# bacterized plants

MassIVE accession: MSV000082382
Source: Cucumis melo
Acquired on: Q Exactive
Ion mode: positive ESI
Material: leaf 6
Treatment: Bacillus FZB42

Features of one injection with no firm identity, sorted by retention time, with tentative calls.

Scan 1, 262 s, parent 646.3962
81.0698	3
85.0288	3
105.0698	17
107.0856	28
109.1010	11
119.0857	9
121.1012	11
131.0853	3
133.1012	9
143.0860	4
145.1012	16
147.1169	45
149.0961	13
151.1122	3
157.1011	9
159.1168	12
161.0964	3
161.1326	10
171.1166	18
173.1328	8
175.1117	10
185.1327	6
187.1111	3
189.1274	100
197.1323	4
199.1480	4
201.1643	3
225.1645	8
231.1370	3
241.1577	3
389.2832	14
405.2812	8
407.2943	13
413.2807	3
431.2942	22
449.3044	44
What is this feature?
Ranked ion formulas (unconfirmed): C36H56NO9+ (score 0.68, explains 91%). If C36H56NO9+: fragment formulas: 449.3044 C30H41O3+, 407.2943 C28H39O2+, 389.2832 C28H37O+, 225.1645 C17H21+, 199.1480 C15H19+, 189.1274 C13H17O+, 185.1327 C14H17+, 175.1117 C12H15O+, 173.1328 C13H17+, 171.1166 C13H15+, 161.1326 C12H17+, 159.1168 C12H15+, 157.1011 C12H13+, 149.0961 C10H13O+, 147.1169 C11H15+, 145.1012 C11H13+, 133.1012 C10H13+, 121.1012 C9H13+, 119.0857 C9H11+, 109.1010 C8H13+, 107.0856 C8H11+, 105.0698 C8H9+.

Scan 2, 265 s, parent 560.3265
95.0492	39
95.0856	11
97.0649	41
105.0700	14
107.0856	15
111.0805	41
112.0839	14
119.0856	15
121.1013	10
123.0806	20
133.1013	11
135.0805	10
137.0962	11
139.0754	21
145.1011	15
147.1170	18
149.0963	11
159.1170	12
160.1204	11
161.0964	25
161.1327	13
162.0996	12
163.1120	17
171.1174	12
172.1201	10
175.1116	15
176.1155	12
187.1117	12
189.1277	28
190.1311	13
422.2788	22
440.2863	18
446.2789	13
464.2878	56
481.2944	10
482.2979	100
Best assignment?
By mass alone: 171.1174 C13H15+, 163.1120 C11H15O+, 161.1327 C12H17+, 159.1170 C12H15+, 149.0963 C10H13O+, 147.1170 C11H15+, 145.1011 C11H13+, 137.0962 C9H13O+, 135.0805 C9H11O+, 133.1013 C10H13+, 123.0806 C8H11O+, 121.1013 C9H13+, 119.0856 C9H11+, 111.0805 C7H11O+, 107.0856 C8H11+, 105.0700 C8H9+, 97.0649 C6H9O+, 95.0856 C7H11+, 95.0492 C6H7O+.

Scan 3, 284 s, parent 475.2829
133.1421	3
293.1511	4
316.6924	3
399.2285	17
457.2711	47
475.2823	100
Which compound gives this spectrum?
Losses from the precursor: H2O to 457.2711. Ranked ion formulas (unconfirmed): C24H44O7P+ (score 0.63, explains 78%); C29H40NaO4+ (score 0.15, explains 78%); C26H39N2O6+ (score 0.11, explains 78%). The first would be C24H43O7P as [M+H]+. If C24H44O7P+: peaks explained: 457.2711 C24H42O6P+, 399.2285 C21H36O5P+, 293.1511 C13H26O5P+.

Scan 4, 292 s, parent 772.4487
79.0547	19	C6H7+
81.0337	30	C5H5O+
81.0702	39	C6H9+
83.0858	21	C6H11+
91.0541	33	C7H7+
93.0702	33	C7H9+
95.0493	10	C6H7O+
95.0856	10	C7H11+
97.0650	9	C6H9O+
105.0700	20	C8H9+
107.0494	11	C7H7O+
107.0857	22	C8H11+
109.1014	22	C8H13+
119.0854	35	C9H11+
121.1013	17	C9H13+
131.0852	9	C10H11+
133.1011	48	C10H13+
135.1167	9	C10H15+
145.1010	19	C11H13+
151.1121	10	C10H15O+
159.1169	10	C12H15+
163.1122	12	C11H15O+
175.1124	10	C12H15O+
193.1220	45	C12H17O2+
211.1332	58	C12H19O3+
227.1278	10	C12H19O4+
253.1430	42	C14H21O4+
267.1592	22	C15H23O4+
273.1852	26	C18H25O2+
283.1530	34	C15H23O5+
285.1689	43	C15H25O5+
291.1955	100	C18H27O3+
365.2317	28	C21H33O5+
477.2860	31	C27H41O7+
557.3481	37
575.3585	41	C33H51O8+
What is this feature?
Likely formula C39H62O14 ([M+NH4]+, ion C39H66NO14+). (p = 0.78)

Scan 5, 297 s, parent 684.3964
79.0544	23	C6H7+
80.0443	3
81.0701	13	C6H9+
91.0544	21	C7H7+
93.0701	33	C7H9+
95.0854	5	C7H11+
105.0701	17	C8H9+
107.0854	6	C8H11+
119.0857	15	C9H11+
129.0697	7	C10H9+
129.8287	3
133.1012	3
143.0855	4	C11H11+
145.1014	12	C11H13+
147.1172	31	C11H15+
161.1326	13	C12H17+
171.1175	27	C13H15+
189.1282	16	C13H17O+
207.1385	35	C13H19O2+
281.1748	59	C16H25O4+
355.8229	3
393.9885	3
415.2247	3
487.3058	100	C29H43O6+
509.3202	3
564.8015	4
Best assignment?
Likely formula C35H54O12 ([M+NH4]+, ion C35H58NO12+). (p = 0.74)

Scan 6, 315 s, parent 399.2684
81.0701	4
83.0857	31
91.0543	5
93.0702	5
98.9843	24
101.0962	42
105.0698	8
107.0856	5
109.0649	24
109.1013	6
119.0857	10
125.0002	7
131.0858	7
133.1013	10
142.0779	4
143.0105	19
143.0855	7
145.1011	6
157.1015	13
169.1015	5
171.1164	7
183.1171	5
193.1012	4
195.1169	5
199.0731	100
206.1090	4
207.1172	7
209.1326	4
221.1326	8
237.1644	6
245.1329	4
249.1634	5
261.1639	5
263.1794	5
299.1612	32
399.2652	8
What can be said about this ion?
By mass alone: 171.1164 C13H15+, 169.1015 C13H13+, 157.1015 C12H13+, 145.1011 C11H13+, 143.0855 C11H11+, 133.1013 C10H13+, 131.0858 C10H11+, 119.0857 C9H11+, 109.1013 C8H13+, 109.0649 C7H9O+, 105.0698 C8H9+, 101.0962 C6H13O+, 93.0702 C7H9+, 91.0543 C7H7+, 83.0857 C6H11+.

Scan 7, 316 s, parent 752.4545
79.0546	20	C6H7+
81.0701	16	C6H9+
91.0544	22	C7H7+
91.9150	5
93.0702	27	C7H9+
95.0856	17	C7H11+
97.0650	28	C6H9O+
105.0701	31	C8H9+
107.0492	5	C7H7O+
107.0855	14	C8H11+
119.0856	19	C9H11+
129.0701	4	C10H9+
131.0858	8	C10H11+
133.1013	26	C10H13+
135.1165	4
145.1018	11	C11H13+
147.1167	23	C11H15+
149.0963	6	C10H13O+
159.1171	4	C12H15+
161.1331	7	C12H17+
171.1165	15	C13H15+
179.1429	8	C12H19O+
184.0730	19	C9H12O4+•
207.1382	6	C13H19O2+
210.9333	5
230.1603	4
257.1883	5
275.2006	76	C18H27O2+
279.1575	5
281.1742	41	C16H25O4+
293.2125	6	C18H29O3+
349.2378	18	C21H33O4+
555.3685	100	C34H51O6+
739.4113	4
What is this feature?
Ion formula probably C40H66NO12+. (p = 0.58)

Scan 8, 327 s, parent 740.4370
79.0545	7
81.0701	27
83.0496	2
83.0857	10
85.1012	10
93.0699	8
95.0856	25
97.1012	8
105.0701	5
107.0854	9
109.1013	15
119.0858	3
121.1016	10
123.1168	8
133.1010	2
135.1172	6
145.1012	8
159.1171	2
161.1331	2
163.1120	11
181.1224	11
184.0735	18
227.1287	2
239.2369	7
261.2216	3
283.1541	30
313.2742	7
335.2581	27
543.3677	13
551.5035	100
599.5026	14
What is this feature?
By mass alone: 163.1120 C11H15O+, 145.1012 C11H13+, 135.1172 C10H15+, 123.1168 C9H15+, 121.1016 C9H13+, 109.1013 C8H13+, 107.0854 C8H11+, 105.0701 C8H9+, 97.1012 C7H13+, 95.0856 C7H11+, 93.0699 C7H9+, 85.1012 C6H13+, 83.0857 C6H11+, 81.0701 C6H9+, 79.0545 C6H7+.

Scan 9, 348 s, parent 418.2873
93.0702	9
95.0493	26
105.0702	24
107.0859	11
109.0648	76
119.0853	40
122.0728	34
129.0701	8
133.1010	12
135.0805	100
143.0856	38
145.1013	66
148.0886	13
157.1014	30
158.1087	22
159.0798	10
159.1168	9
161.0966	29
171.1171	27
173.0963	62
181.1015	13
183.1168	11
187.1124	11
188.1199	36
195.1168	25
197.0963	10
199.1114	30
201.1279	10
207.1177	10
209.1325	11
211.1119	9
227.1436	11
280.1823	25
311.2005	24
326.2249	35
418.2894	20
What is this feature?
By mass alone: 171.1171 C13H15+, 159.1168 C12H15+, 157.1014 C12H13+, 145.1013 C11H13+, 143.0856 C11H11+, 135.0805 C9H11O+, 133.1010 C10H13+, 129.0701 C10H9+, 119.0853 C9H11+, 109.0648 C7H9O+, 107.0859 C8H11+, 105.0702 C8H9+, 95.0493 C6H7O+, 93.0702 C7H9+. Ranked ion formulas (unconfirmed): C26H41ClNO+ (score 0.20, explains 100%).

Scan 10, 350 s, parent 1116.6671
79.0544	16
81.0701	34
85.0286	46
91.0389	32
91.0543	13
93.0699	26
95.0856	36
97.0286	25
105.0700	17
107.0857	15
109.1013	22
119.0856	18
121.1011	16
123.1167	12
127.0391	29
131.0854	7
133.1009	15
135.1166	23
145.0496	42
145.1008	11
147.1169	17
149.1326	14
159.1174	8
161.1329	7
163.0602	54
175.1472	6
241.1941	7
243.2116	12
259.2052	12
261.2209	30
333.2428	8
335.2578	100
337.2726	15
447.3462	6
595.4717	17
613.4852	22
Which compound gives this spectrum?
By mass alone: 161.1329 C12H17+, 159.1174 C12H15+, 149.1326 C11H17+, 147.1169 C11H15+, 145.1008 C11H13+, 135.1166 C10H15+, 133.1009 C10H13+, 131.0854 C10H11+, 127.0391 C6H7O3+, 123.1167 C9H15+, 121.1011 C9H13+, 119.0856 C9H11+, 109.1013 C8H13+, 107.0857 C8H11+, 105.0700 C8H9+, 97.0286 C5H5O2+, 95.0856 C7H11+, 93.0699 C7H9+, 91.0543 C7H7+, 91.0389 C3H7O3+, 85.0286 C4H5O2+, 81.0701 C6H9+, 79.0544 C6H7+.

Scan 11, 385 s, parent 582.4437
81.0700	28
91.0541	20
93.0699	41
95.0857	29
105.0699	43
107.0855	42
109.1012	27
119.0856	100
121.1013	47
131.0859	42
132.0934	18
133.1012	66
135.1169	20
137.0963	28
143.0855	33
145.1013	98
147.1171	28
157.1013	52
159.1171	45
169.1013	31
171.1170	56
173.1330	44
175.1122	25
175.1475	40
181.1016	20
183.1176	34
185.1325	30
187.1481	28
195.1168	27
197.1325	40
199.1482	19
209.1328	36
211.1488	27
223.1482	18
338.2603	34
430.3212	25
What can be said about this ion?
By mass alone: 173.1330 C13H17+, 171.1170 C13H15+, 169.1013 C13H13+, 159.1171 C12H15+, 157.1013 C12H13+, 147.1171 C11H15+, 145.1013 C11H13+, 143.0855 C11H11+, 137.0963 C9H13O+, 135.1169 C10H15+, 133.1012 C10H13+, 131.0859 C10H11+, 121.1013 C9H13+, 119.0856 C9H11+, 109.1012 C8H13+, 107.0855 C8H11+, 105.0699 C8H9+, 95.0857 C7H11+, 93.0699 C7H9+, 91.0541 C7H7+, 81.0700 C6H9+. Ranked ion formulas (unconfirmed): C37H61NO2P+ (score 0.14, explains 100%).

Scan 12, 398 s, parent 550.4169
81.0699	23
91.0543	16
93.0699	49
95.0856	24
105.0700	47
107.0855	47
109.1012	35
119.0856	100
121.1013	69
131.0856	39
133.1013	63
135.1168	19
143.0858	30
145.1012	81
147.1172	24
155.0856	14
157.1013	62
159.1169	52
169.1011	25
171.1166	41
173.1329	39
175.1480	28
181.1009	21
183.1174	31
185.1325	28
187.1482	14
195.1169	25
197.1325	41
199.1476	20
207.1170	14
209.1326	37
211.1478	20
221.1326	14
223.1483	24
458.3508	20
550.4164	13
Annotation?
By mass alone: 173.1329 C13H17+, 171.1166 C13H15+, 169.1011 C13H13+, 159.1169 C12H15+, 157.1013 C12H13+, 155.0856 C12H11+, 147.1172 C11H15+, 145.1012 C11H13+, 143.0858 C11H11+, 135.1168 C10H15+, 133.1013 C10H13+, 131.0856 C10H11+, 121.1013 C9H13+, 119.0856 C9H11+, 109.1012 C8H13+, 107.0855 C8H11+, 105.0700 C8H9+, 95.0856 C7H11+, 93.0699 C7H9+, 91.0543 C7H7+, 81.0699 C6H9+.

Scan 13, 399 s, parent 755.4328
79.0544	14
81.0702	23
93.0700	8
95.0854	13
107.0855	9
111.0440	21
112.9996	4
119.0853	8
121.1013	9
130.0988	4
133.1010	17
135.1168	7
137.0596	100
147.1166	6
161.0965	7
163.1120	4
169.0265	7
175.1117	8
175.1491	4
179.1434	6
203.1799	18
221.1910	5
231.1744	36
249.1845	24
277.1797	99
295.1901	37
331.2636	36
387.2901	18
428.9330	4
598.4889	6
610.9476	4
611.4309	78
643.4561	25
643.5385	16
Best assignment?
By mass alone: 147.1166 C11H15+, 135.1168 C10H15+, 133.1010 C10H13+, 121.1013 C9H13+, 119.0853 C9H11+, 111.0440 C6H7O2+, 107.0855 C8H11+, 95.0854 C7H11+, 93.0700 C7H9+, 81.0702 C6H9+, 79.0544 C6H7+. Ranked ion formulas (unconfirmed): C41H64NaO11+ (score 0.14, explains 96%).

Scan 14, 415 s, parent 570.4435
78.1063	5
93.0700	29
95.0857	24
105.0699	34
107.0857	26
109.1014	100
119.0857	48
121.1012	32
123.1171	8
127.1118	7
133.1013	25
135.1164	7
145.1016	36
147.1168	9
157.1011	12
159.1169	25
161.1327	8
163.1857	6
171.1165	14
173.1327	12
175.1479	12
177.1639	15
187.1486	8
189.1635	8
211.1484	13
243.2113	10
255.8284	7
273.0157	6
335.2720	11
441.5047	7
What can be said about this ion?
By mass alone: 173.1327 C13H17+, 171.1165 C13H15+, 161.1327 C12H17+, 159.1169 C12H15+, 157.1011 C12H13+, 147.1168 C11H15+, 145.1016 C11H13+, 135.1164 C10H15+, 133.1013 C10H13+, 127.1118 C8H15O+, 123.1171 C9H15+, 121.1012 C9H13+, 119.0857 C9H11+, 109.1014 C8H13+, 107.0857 C8H11+, 105.0699 C8H9+, 95.0857 C7H11+, 93.0700 C7H9+. Ranked ion formulas (unconfirmed): C36H61NO2P+ (score 0.10, explains 97%).

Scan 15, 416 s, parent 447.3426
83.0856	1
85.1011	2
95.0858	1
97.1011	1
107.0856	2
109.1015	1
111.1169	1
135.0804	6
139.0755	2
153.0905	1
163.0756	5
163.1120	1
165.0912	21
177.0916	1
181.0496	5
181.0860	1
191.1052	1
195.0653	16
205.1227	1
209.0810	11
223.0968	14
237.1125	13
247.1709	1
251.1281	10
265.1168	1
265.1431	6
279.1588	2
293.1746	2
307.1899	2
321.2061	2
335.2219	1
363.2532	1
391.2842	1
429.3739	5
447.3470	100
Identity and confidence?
By mass alone: 135.0804 C9H11O+, 107.0856 C8H11+, 95.0858 C7H11+, 85.1011 C6H13+.

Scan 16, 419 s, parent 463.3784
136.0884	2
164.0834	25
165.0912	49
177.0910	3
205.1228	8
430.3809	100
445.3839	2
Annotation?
Likely formula C29H50O4 ([M+H]+, ion C29H51O4+).
